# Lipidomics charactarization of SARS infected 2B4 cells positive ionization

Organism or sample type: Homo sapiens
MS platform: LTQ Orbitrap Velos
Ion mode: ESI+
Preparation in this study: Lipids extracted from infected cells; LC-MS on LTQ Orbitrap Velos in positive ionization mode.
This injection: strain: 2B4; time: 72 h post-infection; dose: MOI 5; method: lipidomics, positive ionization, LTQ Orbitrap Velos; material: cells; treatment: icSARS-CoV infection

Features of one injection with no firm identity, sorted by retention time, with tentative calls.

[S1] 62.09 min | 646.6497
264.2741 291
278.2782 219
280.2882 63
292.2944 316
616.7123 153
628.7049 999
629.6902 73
Tentative composition C43H84NO2+. A better scan would help confirm this. Much of the strong signal is not assigned to this ion.

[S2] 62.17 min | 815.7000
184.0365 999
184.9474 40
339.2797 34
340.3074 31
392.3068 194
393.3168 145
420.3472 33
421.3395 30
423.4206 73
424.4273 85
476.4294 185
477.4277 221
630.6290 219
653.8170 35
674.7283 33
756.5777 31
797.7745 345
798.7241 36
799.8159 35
Tentative composition C47H96N2O6P+. A better scan would help confirm this.
Fragment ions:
- 423.4206 = C28H55O2+
- 184.0365 = C4H11NO5P+

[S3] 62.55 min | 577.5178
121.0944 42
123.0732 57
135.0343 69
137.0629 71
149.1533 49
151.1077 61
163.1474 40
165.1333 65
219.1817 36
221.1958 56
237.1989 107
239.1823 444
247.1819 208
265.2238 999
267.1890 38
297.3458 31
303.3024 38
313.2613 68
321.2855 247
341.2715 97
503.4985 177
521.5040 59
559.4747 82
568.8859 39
Ion formula C37H69O4+; adduct and structure open. A better scan would help confirm this. Much of the strong signal is not assigned to this ion.

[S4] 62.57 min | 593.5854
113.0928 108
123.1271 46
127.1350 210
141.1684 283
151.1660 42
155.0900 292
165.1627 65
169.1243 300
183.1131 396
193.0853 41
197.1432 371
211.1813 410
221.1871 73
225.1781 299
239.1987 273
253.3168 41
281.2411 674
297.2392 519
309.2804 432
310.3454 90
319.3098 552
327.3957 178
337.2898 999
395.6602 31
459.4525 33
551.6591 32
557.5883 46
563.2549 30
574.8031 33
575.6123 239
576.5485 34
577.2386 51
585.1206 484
Tentative composition C39H77O3+. This ion alone may not settle the call. Much of the strong signal is not assigned to this ion.

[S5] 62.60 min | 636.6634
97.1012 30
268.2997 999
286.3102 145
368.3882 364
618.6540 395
Tentatively N-[(2S,3R)-3-hydroxyoctadecan-2-yl]tetracosanamide, CCCCCCCCCCCCCCCCCCCCCCCC(=O)NC(C)C(O)CCCCCCCCCCCCCCC or a related isomer (C42H85NO2, [M+H]+).
Fragment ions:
- 618.6540 = C42H84NO+
- 368.3882 = C24H50NO+
- 286.3102 = C18H40NO+
- 268.2997 = C18H38N+
Candidates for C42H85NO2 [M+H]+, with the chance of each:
- 0.53 N-[(2S,3R)-3-hydroxyoctadecan-2-yl]tetracosanamide, CCCCCCCCCCCCCCCCCCCCCCCC(=O)NC(C)C(O)CCCCCCCCCCCCCCC
- 0.05 N-(1-hydroxyoctadecan-2-yl)tetracosanamide, CCCCCCCCCCCCCCCCCCCCCCCC(=O)NC(CO)CCCCCCCCCCCCCCCC
- 0.42 none of these

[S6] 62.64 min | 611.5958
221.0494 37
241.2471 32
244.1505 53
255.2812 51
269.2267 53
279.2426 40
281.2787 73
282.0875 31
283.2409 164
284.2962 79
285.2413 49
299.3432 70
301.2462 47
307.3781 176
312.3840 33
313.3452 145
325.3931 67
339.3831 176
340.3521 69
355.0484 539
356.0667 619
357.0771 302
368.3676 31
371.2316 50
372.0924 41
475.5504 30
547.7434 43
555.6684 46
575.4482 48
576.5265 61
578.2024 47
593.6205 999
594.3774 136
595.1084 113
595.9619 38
Tentative composition C39H79O4+. A better scan would help confirm this. Much of the strong signal is not assigned to this ion.

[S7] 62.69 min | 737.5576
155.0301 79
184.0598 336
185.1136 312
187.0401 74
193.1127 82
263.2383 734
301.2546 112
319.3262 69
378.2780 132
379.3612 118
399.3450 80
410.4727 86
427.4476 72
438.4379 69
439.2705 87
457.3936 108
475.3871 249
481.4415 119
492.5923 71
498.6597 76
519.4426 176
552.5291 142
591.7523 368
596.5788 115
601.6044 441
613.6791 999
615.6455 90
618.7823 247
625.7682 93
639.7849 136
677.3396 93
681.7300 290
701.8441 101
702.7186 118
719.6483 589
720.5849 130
Tentative composition C42H78N2O6P+. A better scan would help confirm this.

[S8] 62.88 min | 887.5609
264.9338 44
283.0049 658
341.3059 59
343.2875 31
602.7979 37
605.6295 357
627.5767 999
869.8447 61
Ion formula C45H85NaO13P+; adduct and structure open. A better scan would help confirm this.

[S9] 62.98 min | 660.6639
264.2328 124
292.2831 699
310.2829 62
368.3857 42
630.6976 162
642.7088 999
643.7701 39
Tentative composition C44H86NO2+. A better scan would help confirm this. Much of the strong signal is not assigned to this ion.

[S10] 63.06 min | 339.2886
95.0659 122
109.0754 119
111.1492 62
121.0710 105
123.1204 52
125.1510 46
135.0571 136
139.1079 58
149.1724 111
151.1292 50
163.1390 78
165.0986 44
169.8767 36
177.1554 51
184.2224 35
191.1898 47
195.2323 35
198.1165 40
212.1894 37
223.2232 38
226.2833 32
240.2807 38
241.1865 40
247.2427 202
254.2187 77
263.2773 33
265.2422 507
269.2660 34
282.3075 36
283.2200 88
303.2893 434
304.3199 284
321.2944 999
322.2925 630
Tentative composition C21H39O3+. Much of the strong signal is not assigned to this ion.

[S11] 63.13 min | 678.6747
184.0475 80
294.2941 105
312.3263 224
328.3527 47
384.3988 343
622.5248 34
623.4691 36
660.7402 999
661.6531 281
Tentative composition C44H88NO3+. A better scan would help confirm this.

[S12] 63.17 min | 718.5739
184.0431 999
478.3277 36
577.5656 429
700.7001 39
Tentative composition C40H81NO7P+. A better scan would help confirm this.

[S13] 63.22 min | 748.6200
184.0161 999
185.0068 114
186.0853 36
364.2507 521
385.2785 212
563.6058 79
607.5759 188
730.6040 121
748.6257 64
C42H87NO7P+; most likely C42H86NO7P as [M+H]+. No structure assigned. Likely class: Glycerophospholipids.
Fragment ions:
- 748.6257 = precursor
- 184.0161 = C7H7NO3P+

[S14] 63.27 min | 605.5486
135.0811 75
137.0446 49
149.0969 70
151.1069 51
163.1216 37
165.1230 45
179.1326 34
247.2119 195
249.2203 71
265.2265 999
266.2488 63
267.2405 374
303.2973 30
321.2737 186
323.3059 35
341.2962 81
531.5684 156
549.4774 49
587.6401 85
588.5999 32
Tentative composition C39H73O4+. A better scan would help confirm this. Much of the strong signal is not assigned to this ion.

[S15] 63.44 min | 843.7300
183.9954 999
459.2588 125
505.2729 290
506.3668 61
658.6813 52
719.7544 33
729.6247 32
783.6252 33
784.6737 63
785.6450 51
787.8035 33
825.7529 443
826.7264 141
Tentative composition C49H100N2O6P+. A better scan would help confirm this.

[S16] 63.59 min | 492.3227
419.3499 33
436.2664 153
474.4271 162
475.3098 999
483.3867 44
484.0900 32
Tentative composition C28H47NO4P+. This ion alone may not settle the call. Much of the strong signal is not assigned to this ion.
